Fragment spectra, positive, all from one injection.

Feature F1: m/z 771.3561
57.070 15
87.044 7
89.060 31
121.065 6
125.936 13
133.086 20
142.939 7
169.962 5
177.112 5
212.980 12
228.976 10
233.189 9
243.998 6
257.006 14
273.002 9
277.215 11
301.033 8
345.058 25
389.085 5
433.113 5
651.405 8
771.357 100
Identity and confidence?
Small ions: 89.060 C4H9O2+, 87.044 C4H7O2+, 57.070 C4H9+. Formula: undetermined. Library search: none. Retention 359 s.

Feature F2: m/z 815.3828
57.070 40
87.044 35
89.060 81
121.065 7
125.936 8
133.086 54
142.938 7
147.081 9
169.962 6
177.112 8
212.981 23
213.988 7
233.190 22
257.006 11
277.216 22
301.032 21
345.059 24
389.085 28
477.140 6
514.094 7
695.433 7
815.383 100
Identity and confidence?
Small ions: 133.086 C6H13O3+, 121.065 C8H9O+, 89.060 C4H9O2+, 87.044 C4H7O2+, 57.070 C4H9+. Formula: undetermined. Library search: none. Retention 360 s.

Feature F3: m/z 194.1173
57.070 3 C4H9+
58.066 13 C3H8N+
89.060 8
111.968 2
135.044 47 C8H7O2+ loss of C3H9N
139.112 11 C9H15O+ loss of C2HNO
154.123 8
194.117 100 precursor
Annotation?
Tentatively (4-carboxyphenyl)methyl-trimethylazanium, C[N+](C)(C)Cc1ccc(C(=O)O)cc1 (C11H16NO2, [M]+). (p = 0.54). Retention 360 s.
Ranked candidates for C11H16NO2 [M]+: (4-carboxyphenyl)methyl-trimethylazanium, C[N+](C)(C)Cc1ccc(C(=O)O)cc1, p=0.54 | (3-carboxyphenyl)methyl-trimethylazanium, C[N+](C)(C)Cc1cccc(C(=O)O)c1, p=0.06 | none of these, p=0.40

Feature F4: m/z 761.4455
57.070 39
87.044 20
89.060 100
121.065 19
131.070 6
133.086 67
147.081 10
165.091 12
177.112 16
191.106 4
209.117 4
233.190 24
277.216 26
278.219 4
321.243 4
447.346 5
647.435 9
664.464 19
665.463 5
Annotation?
Small ions: 133.086 C6H13O3+, 121.065 C8H9O+, 89.060 C4H9O2+, 87.044 C4H7O2+, 57.070 C4H9+. Formula: undetermined. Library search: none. Retention 361 s.

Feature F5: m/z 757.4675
89.059 4 C4H9O2+
104.941 4
239.010 4
316.186 10
753.350 5
754.974 5
757.473 100 precursor
What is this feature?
Tentative composition C38H70NaO13+. Another ion of the same compound would help confirm this. (p = 0.51). Retention 362 s.

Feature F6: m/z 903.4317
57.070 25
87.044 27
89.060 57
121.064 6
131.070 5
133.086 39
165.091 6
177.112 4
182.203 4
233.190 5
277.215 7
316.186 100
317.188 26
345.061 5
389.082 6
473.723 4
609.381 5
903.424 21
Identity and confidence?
Small ions: 131.070 C6H11O3+, 89.060 C4H9O2+, 87.044 C4H7O2+, 57.070 C4H9+. Formula: undetermined. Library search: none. Retention 362 s.

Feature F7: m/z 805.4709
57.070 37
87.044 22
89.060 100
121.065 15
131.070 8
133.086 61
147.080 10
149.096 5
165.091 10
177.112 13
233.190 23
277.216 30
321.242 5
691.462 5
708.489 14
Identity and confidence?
Small ions: 149.096 C10H13O+, 131.070 C6H11O3+, 121.065 C8H9O+, 89.060 C4H9O2+, 87.044 C4H7O2+, 57.070 C4H9+. Formula: undetermined. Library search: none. Retention 362 s.

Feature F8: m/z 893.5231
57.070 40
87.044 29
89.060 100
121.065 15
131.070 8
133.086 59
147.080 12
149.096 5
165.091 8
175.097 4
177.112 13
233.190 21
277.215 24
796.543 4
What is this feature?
Small ions: 149.096 C10H13O+, 89.060 C4H9O2+, 87.044 C4H7O2+, 57.070 C4H9+. Formula: undetermined. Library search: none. Retention 363 s.

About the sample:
Organism or sample type: Homo sapiens
Mass spectrometer: Q Exactive
Preparation in this study: Fecal samples (200 mg in 1 ml) extracted and analysed by C18 reversed-phase UHPLC on a Thermo Q Exactive in positive mode.
Treatment: stored in buffer
Material: stool
Method: C18 RP UHPLC positive, Q Exactive
Project: Neurogerm Core buffer-stored samples.
Keywords: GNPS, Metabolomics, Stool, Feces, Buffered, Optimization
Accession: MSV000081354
